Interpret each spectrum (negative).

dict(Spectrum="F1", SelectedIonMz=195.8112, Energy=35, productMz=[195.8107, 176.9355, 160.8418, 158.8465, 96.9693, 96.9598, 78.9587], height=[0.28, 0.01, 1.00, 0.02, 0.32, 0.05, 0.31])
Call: Reads as inorganic or metal-containing ion. (p = 0.80). RT = 1.4 min

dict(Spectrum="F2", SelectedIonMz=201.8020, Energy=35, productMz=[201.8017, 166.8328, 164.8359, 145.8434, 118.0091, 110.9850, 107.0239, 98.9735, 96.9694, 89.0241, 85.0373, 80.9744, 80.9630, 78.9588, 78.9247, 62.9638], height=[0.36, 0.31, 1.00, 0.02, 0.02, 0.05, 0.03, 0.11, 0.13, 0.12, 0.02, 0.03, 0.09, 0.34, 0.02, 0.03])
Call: Reads as inorganic or metal-containing ion. (p = 0.80). RT = 1.4 min

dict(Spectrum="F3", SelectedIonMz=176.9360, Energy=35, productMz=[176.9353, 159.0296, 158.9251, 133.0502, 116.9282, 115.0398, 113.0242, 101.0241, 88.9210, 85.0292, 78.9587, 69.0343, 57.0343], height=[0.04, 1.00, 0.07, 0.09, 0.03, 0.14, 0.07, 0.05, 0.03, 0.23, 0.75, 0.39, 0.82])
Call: Reads as inorganic or metal-containing ion. A better scan would help confirm this. (p = 0.78) The spectrum may be mixed. RT = 1.3 min

dict(Spectrum="F4", SelectedIonMz=229.0120, Z="1-", Energy=35, productMz=[211.0010, 159.0057, 138.9798, 116.9283, 96.9693, 91.0829, 78.9587, 78.0610, 72.9709, 71.0135, 68.0361, 62.9639, 50.0668], height=[0.02, 0.01, 0.07, 0.01, 0.81, 0.01, 1.00, 0.01, 0.01, 0.03, 0.01, 0.01, 0.01], annotation=["", "", "C2H4O5P- (loss of C3H6O3)", "", "H2O4P-", "", "O3P-", "", "", "", "", "", ""])
Call: Tentatively Ribose-5-phosphate, O=CC(O)C(O)C(O)COP(=O)(O)O (C5H11O8P, [M-H]-). (p = 0.59). RT = 1.4 min.
Possible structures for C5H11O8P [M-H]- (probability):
  Ribose-5-phosphate, O=CC(O)C(O)C(O)COP(=O)(O)O (0.59)
  Ribose 5-phosphate, O=P(O)(O)OCC1OC(O)C(O)C1O (0.08)
  none of these (0.33)

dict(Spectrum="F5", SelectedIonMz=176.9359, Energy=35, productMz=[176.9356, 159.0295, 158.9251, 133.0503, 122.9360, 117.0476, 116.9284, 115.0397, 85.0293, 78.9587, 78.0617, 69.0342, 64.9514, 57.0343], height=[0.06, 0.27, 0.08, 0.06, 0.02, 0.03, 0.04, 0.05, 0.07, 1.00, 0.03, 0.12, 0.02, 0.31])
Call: Reads as inorganic or metal-containing ion. A better scan would help confirm this. (p = 0.78). RT = 1.4 min

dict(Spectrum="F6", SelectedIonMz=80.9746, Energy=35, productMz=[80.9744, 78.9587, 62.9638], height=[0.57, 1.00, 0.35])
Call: The ion is H2O3P-. Possibly formed in the source. RT = 1.4 min

dict(Spectrum="F7", SelectedIonMz=300.0492, Z="1-", Energy=35, productMz=[300.0482, 199.0011, 164.9048, 138.9798, 105.8938, 96.9693, 78.9587, 62.9912, 59.0525], height=[0.05, 0.06, 0.01, 0.04, 0.02, 1.00, 0.84, 0.01, 0.02], annotation=["C8H15NO9P- (precursor)", "C4H8O7P-", "", "C2H4O5P-", "", "H2O4P-", "O3P-", "", ""])
Call: Tentatively N-Acetyl-D-Glucosamine 6-Phosphate, CC(=O)NC1C(O)OC(COP(=O)(O)O)C(O)C1O (C8H16NO9P, [M-H]-). (p = 0.61). RT = 1.3 min.
Possible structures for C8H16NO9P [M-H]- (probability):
  N-Acetyl-D-Glucosamine 6-Phosphate, CC(=O)NC1C(O)OC(COP(=O)(O)O)C(O)C1O (0.61)
  CC(=O)NC(C=O)C(O)C(O)C(O)COP(=O)(O)O (0.07)
  none of these (0.32)

dict(Spectrum="F8", SelectedIonMz=110.9851, Energy=35, productMz=[110.9850, 80.9649, 79.9570, 78.9587, 75.0085], height=[0.02, 0.04, 0.03, 1.00, 0.02], annotation=["CH4O4P- (precursor)", "", "", "O3P- metaphosphate", ""])
Call: Likely Methyl dihydrogen phosphate, COP(=O)(O)O (CH5O4P, [M-H]-). (p = 0.81) The spectrum may be mixed. RT = 1.3 min.
Possible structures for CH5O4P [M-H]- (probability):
  Methyl dihydrogen phosphate, COP(=O)(O)O (0.81)
  none of these (0.19)

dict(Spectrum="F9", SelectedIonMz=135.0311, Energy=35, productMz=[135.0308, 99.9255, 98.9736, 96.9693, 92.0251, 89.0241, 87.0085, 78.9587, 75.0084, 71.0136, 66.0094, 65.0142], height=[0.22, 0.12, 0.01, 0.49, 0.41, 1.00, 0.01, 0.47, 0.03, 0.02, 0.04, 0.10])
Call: The ion is C5H3N4O-. A better scan would help confirm this. The spectrum may be mixed. RT = 1.5 min

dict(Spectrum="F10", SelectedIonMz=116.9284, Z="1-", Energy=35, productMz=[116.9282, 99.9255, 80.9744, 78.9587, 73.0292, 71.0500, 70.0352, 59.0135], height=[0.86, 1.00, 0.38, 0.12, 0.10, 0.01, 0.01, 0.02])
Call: Reads as inorganic or metal-containing ion. (p = 0.80). RT = 1.3 min

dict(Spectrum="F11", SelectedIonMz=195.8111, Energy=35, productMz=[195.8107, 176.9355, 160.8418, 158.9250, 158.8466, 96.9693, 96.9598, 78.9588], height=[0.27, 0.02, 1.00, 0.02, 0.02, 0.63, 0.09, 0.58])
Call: Reads as inorganic or metal-containing ion. (p = 0.80). RT = 1.4 min

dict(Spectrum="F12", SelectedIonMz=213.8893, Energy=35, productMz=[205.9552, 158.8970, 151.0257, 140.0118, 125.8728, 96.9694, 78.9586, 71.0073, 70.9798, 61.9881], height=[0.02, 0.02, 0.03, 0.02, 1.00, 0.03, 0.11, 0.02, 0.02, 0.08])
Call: Reads as inorganic or metal-containing ion. (p = 0.80). RT = 1.4 min

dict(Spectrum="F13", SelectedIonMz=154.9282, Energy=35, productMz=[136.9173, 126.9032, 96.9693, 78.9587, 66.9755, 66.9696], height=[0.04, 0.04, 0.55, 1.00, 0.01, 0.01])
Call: Reads as inorganic or metal-containing ion. (p = 0.80). RT = 1.4 min

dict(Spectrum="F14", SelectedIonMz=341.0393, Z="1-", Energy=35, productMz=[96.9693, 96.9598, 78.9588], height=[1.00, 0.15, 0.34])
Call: Reads as inorganic or metal-containing ion. (p = 0.80). RT = 1.4 min

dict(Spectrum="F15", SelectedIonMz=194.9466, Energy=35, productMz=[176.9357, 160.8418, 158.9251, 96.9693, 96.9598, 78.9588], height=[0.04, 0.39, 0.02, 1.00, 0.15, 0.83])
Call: Reads as inorganic or metal-containing ion. (p = 0.80). RT = 1.4 min

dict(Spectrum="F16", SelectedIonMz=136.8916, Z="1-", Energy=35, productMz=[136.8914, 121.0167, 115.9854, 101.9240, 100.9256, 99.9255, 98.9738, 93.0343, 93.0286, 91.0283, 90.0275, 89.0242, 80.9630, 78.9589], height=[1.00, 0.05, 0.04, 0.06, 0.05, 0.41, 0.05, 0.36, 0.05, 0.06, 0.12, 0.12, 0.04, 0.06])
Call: Reads as inorganic or metal-containing ion. (p = 0.80). RT = 1.4 min

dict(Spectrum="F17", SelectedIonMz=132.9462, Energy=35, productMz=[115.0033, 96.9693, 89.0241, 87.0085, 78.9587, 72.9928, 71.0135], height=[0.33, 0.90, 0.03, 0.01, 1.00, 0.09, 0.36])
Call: Reads as inorganic or metal-containing ion. (p = 0.80) The spectrum may be mixed. RT = 1.4 min

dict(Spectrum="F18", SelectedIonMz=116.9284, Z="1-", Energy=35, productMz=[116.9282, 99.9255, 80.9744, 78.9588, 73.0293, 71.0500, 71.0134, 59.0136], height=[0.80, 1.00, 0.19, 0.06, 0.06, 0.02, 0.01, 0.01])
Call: Reads as inorganic or metal-containing ion. (p = 0.80). RT = 1.4 min

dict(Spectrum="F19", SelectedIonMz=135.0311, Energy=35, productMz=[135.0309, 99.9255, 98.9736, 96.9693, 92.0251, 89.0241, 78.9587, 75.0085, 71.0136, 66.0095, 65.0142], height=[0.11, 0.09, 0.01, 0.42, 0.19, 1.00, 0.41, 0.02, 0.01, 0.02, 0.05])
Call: The ion is C5H3N4O-. A better scan would help confirm this. The spectrum may be mixed. RT = 1.4 min

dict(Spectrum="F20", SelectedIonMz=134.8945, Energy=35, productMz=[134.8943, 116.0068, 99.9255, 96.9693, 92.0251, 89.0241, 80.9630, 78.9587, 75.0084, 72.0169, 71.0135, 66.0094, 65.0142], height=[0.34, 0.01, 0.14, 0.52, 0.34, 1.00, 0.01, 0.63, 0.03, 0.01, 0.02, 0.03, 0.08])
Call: Reads as inorganic or metal-containing ion. A better scan would help confirm this. (p = 0.78) The spectrum may be mixed. RT = 1.4 min

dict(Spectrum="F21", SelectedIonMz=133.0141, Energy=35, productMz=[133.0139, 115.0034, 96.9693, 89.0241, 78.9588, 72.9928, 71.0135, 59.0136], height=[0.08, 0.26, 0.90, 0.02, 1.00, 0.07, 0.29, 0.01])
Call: The ion is C4H5O5-. Some main peaks are unassigned, so the spectrum may be mixed. RT = 1.3 min

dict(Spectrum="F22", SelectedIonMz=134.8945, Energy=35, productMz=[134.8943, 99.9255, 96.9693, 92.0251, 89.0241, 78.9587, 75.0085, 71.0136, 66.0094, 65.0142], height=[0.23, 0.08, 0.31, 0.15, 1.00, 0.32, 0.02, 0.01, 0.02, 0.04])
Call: Reads as inorganic or metal-containing ion. A better scan would help confirm this. (p = 0.78) The spectrum may be mixed. RT = 1.3 min

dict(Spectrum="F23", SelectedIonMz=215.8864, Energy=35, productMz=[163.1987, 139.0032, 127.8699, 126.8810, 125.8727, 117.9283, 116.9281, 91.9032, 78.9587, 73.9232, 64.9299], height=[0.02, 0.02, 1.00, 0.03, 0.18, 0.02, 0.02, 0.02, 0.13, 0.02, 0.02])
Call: Reads as inorganic or metal-containing ion. (p = 0.80). RT = 1.3 min

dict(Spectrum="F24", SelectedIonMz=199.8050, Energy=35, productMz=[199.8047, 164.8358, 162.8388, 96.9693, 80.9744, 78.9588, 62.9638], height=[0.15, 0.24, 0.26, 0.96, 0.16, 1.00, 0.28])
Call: Reads as inorganic or metal-containing ion. (p = 0.80). RT = 1.4 min

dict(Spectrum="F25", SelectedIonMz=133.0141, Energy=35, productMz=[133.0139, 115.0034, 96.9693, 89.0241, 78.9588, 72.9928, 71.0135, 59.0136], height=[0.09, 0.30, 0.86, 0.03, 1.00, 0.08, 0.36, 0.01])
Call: The ion is C4H5O5-. Some main peaks are unassigned, so the spectrum may be mixed. RT = 1.4 min

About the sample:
Sample origin: Homo sapiens
Acquired on: Thermo Fusion Tribrid Orbitrap
Study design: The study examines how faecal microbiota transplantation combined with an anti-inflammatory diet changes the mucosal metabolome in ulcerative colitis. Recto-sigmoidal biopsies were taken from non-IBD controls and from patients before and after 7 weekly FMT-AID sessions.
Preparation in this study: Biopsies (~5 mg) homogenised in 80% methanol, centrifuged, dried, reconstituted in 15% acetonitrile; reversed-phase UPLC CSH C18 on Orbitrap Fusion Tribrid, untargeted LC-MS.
Material: colon biopsy
Clinical group: non-IBD control
Treatment: none (non-IBD control)
This injection: factor: Control
Data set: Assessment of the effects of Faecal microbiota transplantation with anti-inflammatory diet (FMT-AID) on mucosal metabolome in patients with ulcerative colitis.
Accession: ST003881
